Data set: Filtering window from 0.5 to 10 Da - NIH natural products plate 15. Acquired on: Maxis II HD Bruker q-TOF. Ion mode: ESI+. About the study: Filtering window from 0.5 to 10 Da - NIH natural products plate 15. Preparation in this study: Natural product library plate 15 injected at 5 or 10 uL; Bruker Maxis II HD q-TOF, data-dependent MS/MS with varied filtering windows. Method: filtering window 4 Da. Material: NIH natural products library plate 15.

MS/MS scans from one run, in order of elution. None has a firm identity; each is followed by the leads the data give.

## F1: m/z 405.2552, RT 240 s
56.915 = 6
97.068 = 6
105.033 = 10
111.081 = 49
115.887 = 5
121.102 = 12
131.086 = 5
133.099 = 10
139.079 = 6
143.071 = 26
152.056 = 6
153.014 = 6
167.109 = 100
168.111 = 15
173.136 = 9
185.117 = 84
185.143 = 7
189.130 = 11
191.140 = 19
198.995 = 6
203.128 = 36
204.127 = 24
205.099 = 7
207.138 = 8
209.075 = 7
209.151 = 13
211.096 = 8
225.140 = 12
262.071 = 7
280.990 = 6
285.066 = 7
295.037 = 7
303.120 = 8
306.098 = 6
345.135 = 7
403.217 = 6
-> By mass alone: 131.086 C10H11+, 121.102 C9H13+.

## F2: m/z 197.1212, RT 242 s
93.069 = 2
107.085 = 5 [C8H11+ (loss of C3H6O3)]
119.086 = 1
123.117 = 1
133.102 = 8 [C10H13+ (loss of CH2O2 + H2O)]
134.105 = 2
135.117 = 19 [C10H15+ (loss of CH2O3)]
136.122 = 1
137.061 = 3 [C8H9O2+ (loss of C3H8O)]
137.097 = 3 [C9H13O+ (loss of C2H4O2)]
151.115 = 2
158.003 = 2
161.096 = 12 [C11H13O+ (loss of 2 H2O)]
178.945 = 1
179.107 = 58 [C11H15O2+ (loss of H2O)]
180.110 = 6
181.114 = 2
197.118 = 100 [C11H17O3+ precursor]
-> Likely formula C11H16O3 ([M+H]+, ion C11H17O3+).
Structure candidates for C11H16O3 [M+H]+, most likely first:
- 28% Loliolide, CC1(C)CC(O)CC2(C)OC(=O)C=C12
- 72% other

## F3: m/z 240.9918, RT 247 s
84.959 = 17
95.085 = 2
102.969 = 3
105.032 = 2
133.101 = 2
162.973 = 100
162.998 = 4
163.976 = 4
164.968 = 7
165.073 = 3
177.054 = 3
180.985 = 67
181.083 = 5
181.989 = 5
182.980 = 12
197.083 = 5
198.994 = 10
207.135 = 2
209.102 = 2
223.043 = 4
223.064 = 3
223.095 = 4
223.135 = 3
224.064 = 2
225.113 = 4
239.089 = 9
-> Likely inorganic or metal-containing ion.

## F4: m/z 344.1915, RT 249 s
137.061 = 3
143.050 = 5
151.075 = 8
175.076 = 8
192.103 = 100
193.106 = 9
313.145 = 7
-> Ranked ion formulas (unconfirmed): C17H30NO4S+ (score 0.47, explains 88%).

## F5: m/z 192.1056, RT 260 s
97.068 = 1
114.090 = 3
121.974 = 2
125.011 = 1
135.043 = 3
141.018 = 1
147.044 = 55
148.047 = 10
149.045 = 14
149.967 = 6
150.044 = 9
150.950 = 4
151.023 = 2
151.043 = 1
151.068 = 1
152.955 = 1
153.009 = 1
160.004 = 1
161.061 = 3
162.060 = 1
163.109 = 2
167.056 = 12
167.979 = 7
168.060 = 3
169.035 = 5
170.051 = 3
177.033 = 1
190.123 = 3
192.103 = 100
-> Reads as aluminium adduct ion (AlC7H16N3Na+).

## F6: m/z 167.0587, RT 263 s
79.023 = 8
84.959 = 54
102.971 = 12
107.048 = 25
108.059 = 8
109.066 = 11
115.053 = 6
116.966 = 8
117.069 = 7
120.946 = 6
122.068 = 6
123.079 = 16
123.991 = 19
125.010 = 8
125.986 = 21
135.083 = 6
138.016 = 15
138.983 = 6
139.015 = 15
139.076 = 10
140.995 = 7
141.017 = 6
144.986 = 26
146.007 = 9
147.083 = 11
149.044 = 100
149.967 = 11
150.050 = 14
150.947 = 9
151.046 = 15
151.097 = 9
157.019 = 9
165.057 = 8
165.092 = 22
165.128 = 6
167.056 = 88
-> Likely siloxane background ion. This scan alone may not settle the call.

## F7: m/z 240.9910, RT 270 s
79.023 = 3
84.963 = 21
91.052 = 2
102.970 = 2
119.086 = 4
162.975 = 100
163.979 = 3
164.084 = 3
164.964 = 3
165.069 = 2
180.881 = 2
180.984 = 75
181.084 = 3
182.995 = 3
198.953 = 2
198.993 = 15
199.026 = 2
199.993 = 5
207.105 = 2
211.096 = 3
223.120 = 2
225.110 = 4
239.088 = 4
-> Likely inorganic or metal-containing ion.

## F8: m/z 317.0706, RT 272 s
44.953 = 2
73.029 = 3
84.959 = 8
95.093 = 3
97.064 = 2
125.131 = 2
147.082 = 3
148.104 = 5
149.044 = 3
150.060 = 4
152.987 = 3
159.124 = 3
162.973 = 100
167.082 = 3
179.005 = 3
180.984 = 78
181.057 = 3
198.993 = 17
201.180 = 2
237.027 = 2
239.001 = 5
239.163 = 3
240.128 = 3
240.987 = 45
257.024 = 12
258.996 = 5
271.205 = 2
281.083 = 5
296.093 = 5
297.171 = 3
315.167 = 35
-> Likely inorganic or metal-containing ion.

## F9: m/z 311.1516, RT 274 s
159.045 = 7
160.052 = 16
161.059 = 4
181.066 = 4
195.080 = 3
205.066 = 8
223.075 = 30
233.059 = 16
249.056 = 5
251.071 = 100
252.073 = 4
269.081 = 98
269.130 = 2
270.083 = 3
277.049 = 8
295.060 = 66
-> Likely metal adduct ion.

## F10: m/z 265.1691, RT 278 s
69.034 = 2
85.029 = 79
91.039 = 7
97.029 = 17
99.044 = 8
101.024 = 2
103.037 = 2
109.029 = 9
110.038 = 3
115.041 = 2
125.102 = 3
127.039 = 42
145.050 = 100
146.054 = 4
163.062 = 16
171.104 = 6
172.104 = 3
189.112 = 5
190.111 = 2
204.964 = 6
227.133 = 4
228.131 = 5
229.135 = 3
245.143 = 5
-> Not annotated.

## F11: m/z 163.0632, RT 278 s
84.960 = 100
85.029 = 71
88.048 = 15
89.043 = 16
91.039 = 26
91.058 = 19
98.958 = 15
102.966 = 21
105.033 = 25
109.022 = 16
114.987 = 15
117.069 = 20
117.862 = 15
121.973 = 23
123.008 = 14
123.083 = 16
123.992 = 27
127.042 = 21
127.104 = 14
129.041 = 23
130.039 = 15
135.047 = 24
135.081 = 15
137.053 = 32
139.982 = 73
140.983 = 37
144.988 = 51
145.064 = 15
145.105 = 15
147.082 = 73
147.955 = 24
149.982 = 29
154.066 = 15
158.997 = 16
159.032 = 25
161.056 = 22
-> Neutral losses: 2 H2O to 127.042.

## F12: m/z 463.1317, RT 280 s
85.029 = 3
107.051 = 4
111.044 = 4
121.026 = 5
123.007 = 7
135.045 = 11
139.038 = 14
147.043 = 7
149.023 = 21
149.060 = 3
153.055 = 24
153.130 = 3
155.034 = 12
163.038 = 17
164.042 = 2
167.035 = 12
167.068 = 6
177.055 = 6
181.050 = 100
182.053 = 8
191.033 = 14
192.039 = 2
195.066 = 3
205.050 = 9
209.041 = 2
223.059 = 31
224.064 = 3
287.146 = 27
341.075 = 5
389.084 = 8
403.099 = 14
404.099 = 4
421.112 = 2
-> Ranked ion formulas (unconfirmed): C20H23N4O7S+ (score 0.16, explains 100%).

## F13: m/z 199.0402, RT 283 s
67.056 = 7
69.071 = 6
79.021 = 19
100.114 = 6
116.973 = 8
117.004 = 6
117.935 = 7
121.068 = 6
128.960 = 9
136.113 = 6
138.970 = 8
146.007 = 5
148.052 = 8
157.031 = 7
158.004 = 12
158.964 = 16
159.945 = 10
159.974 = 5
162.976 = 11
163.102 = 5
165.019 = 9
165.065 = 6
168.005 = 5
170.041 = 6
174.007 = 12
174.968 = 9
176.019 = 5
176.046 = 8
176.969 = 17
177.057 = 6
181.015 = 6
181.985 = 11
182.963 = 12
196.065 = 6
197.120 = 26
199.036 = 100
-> No confident match or formula.

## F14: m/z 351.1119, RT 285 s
145.028 = 3
147.044 = 30 [C9H7O2+]
153.126 = 3
163.039 = 3
177.055 = 100 [C10H9O3+]
178.059 = 11
179.062 = 3
-> Best ion formula, uncertain: C17H19O8+. This scan alone may not settle the call.
Structure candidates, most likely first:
- 15% 3-O-Feruloylquinic acid, COc1cc(C=CC(=O)OC2CC(O)(C(=O)O)CC(O)C2O)ccc1O as [M+H-H2O]+
- 3% COc1cc(C=CC(=O)OC2CC(C(=O)O)=CC(O)C2O)ccc1O as [M+H]+
- 3% 3-Feruloyl-1,5-quinolactone, COc1cc(C=CC(=O)OC2CC3(O)CC(OC3=O)C2O)ccc1O as [M+H]+
- 79% other

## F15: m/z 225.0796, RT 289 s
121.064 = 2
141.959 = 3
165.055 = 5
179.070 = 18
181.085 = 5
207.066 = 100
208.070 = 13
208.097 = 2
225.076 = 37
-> Ranked ion formulas (unconfirmed): C12H9N4O+ (score 0.10, explains 32%).

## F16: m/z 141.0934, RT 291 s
71.050 = 11 [C4H7O+ (loss of C4H6O)]
72.937 = 8
79.021 = 26
79.054 = 6 [C6H7+ (loss of C2H6O2)]
80.943 = 3
81.016 = 3
81.069 = 27 [C6H9+ (loss of C2H4O2)]
85.029 = 5 [C4H5O2+ (loss of C4H8)]
95.005 = 3
95.048 = 3
95.085 = 100 [C7H11+ (loss of CH2O2)]
96.088 = 8
97.103 = 3
97.970 = 7
97.991 = 4
98.956 = 3
99.045 = 4 [C5H7O2+ (loss of C3H6)]
99.081 = 34 [C6H11O+ (loss of C2H2O)]
101.003 = 5
106.999 = 5
107.997 = 3
108.993 = 3
109.023 = 6
113.060 = 42 [C6H9O2+ (loss of C2H4)]
113.096 = 4 [C7H13O+ (loss of CO)]
116.004 = 37
116.964 = 5
117.003 = 5
118.003 = 4
118.024 = 5
123.080 = 16 [C8H11O+ (loss of H2O)]
124.084 = 3
125.009 = 15
126.964 = 4
129.038 = 3
141.092 = 66 [C8H13O2+ precursor]
-> Likely formula C8H12O2 ([M+H]+, ion C8H13O2+).
